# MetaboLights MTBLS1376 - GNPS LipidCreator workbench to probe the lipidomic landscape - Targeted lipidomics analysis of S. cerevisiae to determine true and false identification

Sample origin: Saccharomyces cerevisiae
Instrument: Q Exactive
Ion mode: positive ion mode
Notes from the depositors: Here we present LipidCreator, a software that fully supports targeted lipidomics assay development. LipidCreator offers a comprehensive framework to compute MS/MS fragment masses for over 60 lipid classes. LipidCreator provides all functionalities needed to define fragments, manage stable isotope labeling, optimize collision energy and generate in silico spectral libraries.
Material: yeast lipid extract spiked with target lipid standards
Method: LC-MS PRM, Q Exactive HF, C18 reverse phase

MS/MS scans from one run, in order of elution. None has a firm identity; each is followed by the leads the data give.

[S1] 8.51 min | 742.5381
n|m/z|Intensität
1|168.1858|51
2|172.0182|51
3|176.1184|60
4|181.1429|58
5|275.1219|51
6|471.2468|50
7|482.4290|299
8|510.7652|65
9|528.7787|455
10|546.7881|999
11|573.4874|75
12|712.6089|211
Best ion formula, uncertain: C41H77NO8P+. A better scan would help confirm this. Some main peaks are unassigned, so the spectrum may be mixed.

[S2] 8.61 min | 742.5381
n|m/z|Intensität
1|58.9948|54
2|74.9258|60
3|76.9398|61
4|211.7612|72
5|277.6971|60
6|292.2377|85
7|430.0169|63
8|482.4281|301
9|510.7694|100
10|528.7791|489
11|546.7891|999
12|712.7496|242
Best ion formula, uncertain: C41H77NO8P+. A better scan would help confirm this. Some main peaks are unassigned, so the spectrum may be mixed.

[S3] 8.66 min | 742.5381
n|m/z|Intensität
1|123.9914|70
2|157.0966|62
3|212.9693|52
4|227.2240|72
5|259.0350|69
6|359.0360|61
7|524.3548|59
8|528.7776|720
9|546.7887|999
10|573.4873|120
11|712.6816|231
Best ion formula, uncertain: C41H77NO8P+. A better scan would help confirm this. Some main peaks are unassigned, so the spectrum may be mixed.

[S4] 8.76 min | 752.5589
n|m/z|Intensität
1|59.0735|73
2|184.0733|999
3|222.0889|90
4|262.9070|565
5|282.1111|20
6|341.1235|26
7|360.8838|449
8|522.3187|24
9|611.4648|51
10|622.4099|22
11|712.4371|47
Best ion formula, uncertain: C43H79NO7P+. Some main peaks are unassigned, so the spectrum may be mixed.

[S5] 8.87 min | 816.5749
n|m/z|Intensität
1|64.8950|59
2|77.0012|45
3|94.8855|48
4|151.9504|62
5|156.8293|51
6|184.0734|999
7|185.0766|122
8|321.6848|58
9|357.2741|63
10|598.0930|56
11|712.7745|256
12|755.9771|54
Probably PS 38:2, C44H82NO10P, as [M+H]+. A better scan would help confirm this.

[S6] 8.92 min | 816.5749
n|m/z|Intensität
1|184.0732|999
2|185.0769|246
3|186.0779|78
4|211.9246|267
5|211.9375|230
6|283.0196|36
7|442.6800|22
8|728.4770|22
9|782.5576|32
Tentatively the lipid PC 36:3;O2 (C44H82NO10P, [M+H]+).

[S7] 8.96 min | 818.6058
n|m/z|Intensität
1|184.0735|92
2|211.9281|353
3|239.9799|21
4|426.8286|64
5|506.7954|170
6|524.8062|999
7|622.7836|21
Best ion formula, uncertain: C48H85NO7P+. This spectrum alone may not be enough to confirm it. Some main peaks are unassigned, so the spectrum may be mixed.

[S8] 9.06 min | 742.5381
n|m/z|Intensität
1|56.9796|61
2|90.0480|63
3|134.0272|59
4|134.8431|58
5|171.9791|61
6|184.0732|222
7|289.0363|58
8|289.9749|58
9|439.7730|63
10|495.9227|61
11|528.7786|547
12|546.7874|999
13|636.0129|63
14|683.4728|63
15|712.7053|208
Best ion formula, uncertain: C41H77NO8P+. Some main peaks are unassigned, so the spectrum may be mixed.
